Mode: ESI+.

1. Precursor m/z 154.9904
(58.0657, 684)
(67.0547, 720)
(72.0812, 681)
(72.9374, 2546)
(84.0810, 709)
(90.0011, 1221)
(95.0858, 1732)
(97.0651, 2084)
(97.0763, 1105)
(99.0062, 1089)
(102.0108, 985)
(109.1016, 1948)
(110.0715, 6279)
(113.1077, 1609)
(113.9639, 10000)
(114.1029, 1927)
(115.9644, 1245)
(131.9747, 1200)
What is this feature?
Likely iron adduct ion: FeC4H7N2O+. Retention 395 s.

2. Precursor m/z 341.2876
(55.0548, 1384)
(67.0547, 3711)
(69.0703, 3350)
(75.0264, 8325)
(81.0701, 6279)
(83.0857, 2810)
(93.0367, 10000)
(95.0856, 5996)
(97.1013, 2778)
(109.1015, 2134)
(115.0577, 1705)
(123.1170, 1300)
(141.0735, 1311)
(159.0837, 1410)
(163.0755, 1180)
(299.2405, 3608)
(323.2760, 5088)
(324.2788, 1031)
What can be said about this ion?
Precursor loses C3H6 to 299.2405. Tentative formulas, best first: C21H41OS+ (87% of fragment height). If C21H41OS+: main product ions: 299.2405 C18H35OS+, 159.0837 C8H15OS+, 141.0735 C8H13S+, 123.1170 C9H15+, 115.0577 C6H11S+, 109.1015 C8H13+, 97.1013 C7H13+, 95.0856 C7H11+, 93.0367 C3H9OS+, 83.0857 C6H11+, 81.0701 C6H9+, 75.0264 C3H7S+, 69.0703 C5H9+, 67.0547 C5H7+, 55.0548 C4H7+. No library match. Retention 387 s.

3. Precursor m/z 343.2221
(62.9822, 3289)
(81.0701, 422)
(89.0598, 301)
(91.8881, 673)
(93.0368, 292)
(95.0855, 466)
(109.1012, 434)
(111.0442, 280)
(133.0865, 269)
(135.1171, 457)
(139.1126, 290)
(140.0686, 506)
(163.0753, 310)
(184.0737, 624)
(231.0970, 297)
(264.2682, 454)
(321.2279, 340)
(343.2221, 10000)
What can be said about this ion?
Small ions: 135.1171 C10H15+, 133.0865 C6H13O3+, 111.0442 C6H7O2+, 109.1012 C8H13+, 95.0855 C7H11+, 89.0598 C4H9O2+, 81.0701 C6H9+. No formula scored well. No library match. Retention 397 s.

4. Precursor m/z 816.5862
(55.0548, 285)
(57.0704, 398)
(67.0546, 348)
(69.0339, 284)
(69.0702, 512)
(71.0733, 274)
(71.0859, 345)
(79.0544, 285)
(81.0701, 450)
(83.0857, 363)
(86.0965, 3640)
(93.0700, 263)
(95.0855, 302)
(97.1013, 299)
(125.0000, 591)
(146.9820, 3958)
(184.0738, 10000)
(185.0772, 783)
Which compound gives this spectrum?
Ion formula probably C46H84NNaO7P+. Retention 397 s.
Peak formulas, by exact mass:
69.0702 C5H9+
81.0701 C6H9+
86.0965 C5H12N+
146.9820 C2H5NaO4P+

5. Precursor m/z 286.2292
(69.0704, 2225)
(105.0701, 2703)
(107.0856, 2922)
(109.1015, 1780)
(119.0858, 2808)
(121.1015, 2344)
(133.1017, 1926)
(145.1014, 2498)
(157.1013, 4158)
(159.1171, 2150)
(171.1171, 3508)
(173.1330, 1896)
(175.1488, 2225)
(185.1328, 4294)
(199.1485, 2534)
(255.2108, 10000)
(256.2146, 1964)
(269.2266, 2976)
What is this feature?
Small ions: 173.1330 C13H17+, 171.1171 C13H15+, 159.1171 C12H15+, 157.1013 C12H13+, 145.1014 C11H13+, 133.1017 C10H13+, 121.1015 C9H13+, 119.0858 C9H11+, 109.1015 C8H13+, 107.0856 C8H11+, 105.0701 C8H9+, 69.0704 C5H9+. No formula scored well. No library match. Retention 393 s.

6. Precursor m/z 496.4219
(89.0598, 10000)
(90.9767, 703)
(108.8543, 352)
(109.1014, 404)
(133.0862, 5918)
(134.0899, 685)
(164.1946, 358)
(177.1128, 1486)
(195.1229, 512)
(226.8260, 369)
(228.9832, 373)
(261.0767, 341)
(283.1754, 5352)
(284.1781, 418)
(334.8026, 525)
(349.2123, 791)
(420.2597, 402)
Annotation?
Likely formula C26H54O7 ([M+NH4]+, ion C26H58NO7+). Likely class: Organooxygen compounds. Retention 391 s.
Peak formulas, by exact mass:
109.1014 C8H13+
195.1229 C8H19O5+
283.1754 C12H27O7+
Ranked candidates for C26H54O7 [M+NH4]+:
3,6,9,12,15,18-Hexaoxadotriacontan-1-ol, CCCCCCCCCCCCCCOCCOCCOCCOCCOCCOCCO 0.30
CCCCCCCCCCCCC(C)OCCOCCOCCOCCOCCOCCO (in silico) 0.07
other 0.63

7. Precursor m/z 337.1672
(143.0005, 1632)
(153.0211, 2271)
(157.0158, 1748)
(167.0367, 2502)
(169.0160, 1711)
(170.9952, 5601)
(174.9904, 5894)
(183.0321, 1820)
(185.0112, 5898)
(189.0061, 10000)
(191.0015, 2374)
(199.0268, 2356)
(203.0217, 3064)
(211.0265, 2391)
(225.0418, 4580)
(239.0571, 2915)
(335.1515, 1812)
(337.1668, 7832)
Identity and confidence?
Likely metal adduct ion. Retention 395 s.

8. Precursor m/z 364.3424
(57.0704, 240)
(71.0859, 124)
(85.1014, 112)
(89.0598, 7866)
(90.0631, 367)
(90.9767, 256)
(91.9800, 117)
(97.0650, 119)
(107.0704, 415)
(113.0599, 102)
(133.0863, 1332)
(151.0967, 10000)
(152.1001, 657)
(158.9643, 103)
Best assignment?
[M+NH4]+ of C20H42O4; a weak lead is 2-[2-(2-tetradecoxyethoxy)ethoxy]ethanol, CCCCCCCCCCCCCCOCCOCCOCCO or something close to it. Likely class: Organooxygen compounds. Retention 395 s.
Peak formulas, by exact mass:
107.0704 C4H11O3+
151.0967 C6H15O4+
Ranked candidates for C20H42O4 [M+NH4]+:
2-[2-(2-tetradecoxyethoxy)ethoxy]ethanol, CCCCCCCCCCCCCCOCCOCCOCCO 0.59
other 0.41

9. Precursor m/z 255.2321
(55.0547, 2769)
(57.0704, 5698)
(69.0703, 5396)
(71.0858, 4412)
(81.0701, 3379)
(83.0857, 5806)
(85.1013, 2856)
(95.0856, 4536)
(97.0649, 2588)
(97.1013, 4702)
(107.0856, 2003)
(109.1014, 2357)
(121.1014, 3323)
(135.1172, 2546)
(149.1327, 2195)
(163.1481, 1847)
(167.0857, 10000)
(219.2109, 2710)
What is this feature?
Ion formula C16H31O2+; adduct and structure open. Likely class: Fatty Acyls. Retention 389 s.
Peak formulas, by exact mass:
55.0547 C4H7+
57.0704 C4H9+ (C12H22O2 lost)
69.0703 C5H9+ (C11H22O2 lost)
71.0858 C5H11+ (C11H20O2 lost)
81.0701 C6H9+ (C10H22O2 lost)
83.0857 C6H11+ (C10H20O2 lost)
85.1013 C6H13+ (C10H18O2 lost)
95.0856 C7H11+ (C9H20O2 lost)
97.0649 C6H9O+ (C10H22O lost)
97.1013 C7H13+ (C9H18O2 lost)
107.0856 C8H11+ (C8H20O2 lost)
109.1014 C8H13+ (C8H18O2 lost)
121.1014 C9H13+ (C7H18O2 lost)
135.1172 C10H15+ (C6H16O2 lost)
219.2109 C16H27+ (2 H2O lost)

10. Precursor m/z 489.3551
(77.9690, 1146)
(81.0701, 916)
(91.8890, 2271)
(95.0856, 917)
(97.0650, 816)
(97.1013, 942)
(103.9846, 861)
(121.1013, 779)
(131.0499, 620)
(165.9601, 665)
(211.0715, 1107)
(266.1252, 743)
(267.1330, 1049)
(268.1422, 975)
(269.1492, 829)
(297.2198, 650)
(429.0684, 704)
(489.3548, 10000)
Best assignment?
Ion formula C28H50NaO5+; adduct and structure open. Another ion of the same compound would help confirm this. Retention 397 s.

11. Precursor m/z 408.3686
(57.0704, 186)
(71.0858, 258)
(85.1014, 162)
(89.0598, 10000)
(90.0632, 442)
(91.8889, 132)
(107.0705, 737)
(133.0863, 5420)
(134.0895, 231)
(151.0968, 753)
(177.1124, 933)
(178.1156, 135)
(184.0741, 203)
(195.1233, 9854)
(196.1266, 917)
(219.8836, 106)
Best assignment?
[M+NH4]+ of C22H46O5; a weak lead is 2-[2-[2-(2-tetradecoxyethoxy)ethoxy]ethoxy]ethanol, CCCCCCCCCCCCCCOCCOCCOCCOCCO or something close to it. Likely class: Organooxygen compounds. Retention 394 s.
Peak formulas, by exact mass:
107.0705 C4H11O3+
151.0968 C6H15O4+
195.1233 C8H19O5+
Ranked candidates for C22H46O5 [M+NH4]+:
2-[2-[2-(2-tetradecoxyethoxy)ethoxy]ethoxy]ethanol, CCCCCCCCCCCCCCOCCOCCOCCOCCO 0.64
other 0.36

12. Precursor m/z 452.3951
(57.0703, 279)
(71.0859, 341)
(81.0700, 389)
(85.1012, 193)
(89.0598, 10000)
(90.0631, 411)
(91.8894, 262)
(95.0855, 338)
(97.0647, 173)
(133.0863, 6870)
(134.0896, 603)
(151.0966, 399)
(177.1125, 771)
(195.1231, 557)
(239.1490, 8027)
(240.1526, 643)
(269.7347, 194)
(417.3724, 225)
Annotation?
Likely CCCCCCCCCCCCCCOCCOCCOCCOCCOCCO or a close isomer (C24H50O6, [M+NH4]+). Retention 393 s.
Peak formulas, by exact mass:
195.1231 C8H19O5+
239.1490 C10H23O6+
Ranked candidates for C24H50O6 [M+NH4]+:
CCCCCCCCCCCCCCOCCOCCOCCOCCOCCO 0.74
other 0.26

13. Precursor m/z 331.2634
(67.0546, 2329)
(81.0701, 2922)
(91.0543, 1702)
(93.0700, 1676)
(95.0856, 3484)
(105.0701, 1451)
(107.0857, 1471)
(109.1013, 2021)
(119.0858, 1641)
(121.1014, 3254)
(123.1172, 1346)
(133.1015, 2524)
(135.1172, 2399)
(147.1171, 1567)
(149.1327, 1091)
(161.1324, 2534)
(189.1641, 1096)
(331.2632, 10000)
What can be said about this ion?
A weak lead: FA 22:4;O, C22H36O3, [M+H-H2O]+. Retention 399 s.
Peak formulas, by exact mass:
67.0546 C5H7+
81.0701 C6H9+
91.0543 C7H7+
93.0700 C7H9+
95.0856 C7H11+
105.0701 C8H9+
107.0857 C8H11+
109.1013 C8H13+
119.0858 C9H11+
121.1014 C9H13+
123.1172 C9H15+
133.1015 C10H13+ (C12H22O2 lost)
135.1172 C10H15+ (C12H20O2 lost)
147.1171 C11H15+ (C11H20O2 lost)
149.1327 C11H17+ (C11H18O2 lost)
161.1324 C12H17+ (C10H18O2 lost)
189.1641 C14H21+ (C8H14O2 lost)
331.2632 C22H35O2+ (precursor)

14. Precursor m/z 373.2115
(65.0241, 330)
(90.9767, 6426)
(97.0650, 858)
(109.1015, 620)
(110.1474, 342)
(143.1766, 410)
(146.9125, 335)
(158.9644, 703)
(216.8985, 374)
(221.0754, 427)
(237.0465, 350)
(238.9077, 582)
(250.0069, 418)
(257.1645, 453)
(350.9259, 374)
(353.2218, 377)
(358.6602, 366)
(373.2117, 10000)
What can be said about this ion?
Small ions: 109.1015 C8H13+, 97.0650 C6H9O+. No formula scored well. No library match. Retention 389 s.

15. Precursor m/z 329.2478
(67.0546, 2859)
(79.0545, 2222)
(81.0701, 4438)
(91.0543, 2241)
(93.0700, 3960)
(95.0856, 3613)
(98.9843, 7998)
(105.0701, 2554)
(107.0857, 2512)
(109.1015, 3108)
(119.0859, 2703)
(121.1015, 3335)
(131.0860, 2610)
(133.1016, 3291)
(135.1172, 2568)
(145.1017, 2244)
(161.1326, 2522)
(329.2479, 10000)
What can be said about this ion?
Ion formula C22H33O2+; adduct and structure open. Likely class: Fatty Acyls. Retention 389 s.
Peak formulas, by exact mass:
67.0546 C5H7+
79.0545 C6H7+
81.0701 C6H9+
91.0543 C7H7+
93.0700 C7H9+
95.0856 C7H11+
105.0701 C8H9+
107.0857 C8H11+
109.1015 C8H13+
119.0859 C9H11+
121.1015 C9H13+
131.0860 C10H11+ (C12H22O2 lost)
133.1016 C10H13+ (C12H20O2 lost)
135.1172 C10H15+ (C12H18O2 lost)
145.1017 C11H13+ (C11H20O2 lost)
161.1326 C12H17+ (C10H16O2 lost)
329.2479 C22H33O2+ (precursor)

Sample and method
Source: Homo sapiens
Mass spectrometer: Q Exactive
Study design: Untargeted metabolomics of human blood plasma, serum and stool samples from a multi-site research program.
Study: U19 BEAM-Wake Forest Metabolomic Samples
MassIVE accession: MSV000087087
